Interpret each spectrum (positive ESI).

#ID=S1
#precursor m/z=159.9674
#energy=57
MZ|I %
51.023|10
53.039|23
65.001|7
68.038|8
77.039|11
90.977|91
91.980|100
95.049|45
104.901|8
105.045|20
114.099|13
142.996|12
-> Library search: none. Formula: undetermined. Eluted at 7.5 min.

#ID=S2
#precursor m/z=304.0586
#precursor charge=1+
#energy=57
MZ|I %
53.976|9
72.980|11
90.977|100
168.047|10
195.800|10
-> Likely inorganic or metal-containing ion. Confidence 0.65. Eluted at 7.5 min.

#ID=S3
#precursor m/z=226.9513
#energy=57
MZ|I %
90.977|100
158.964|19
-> Likely salt cluster ion: C3HO4F3Na3+. Confidence 0.97. Eluted at 7.5 min.

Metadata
Organism or sample type: Homo sapiens
MS platform: Thermo Q Exactive HF hybrid Orbitrap
Treatment: mock infection (DMEM only)
Material: A549 cells
Time: 4 days
Strain: A549
Sample metadata: genotype: Human
Title: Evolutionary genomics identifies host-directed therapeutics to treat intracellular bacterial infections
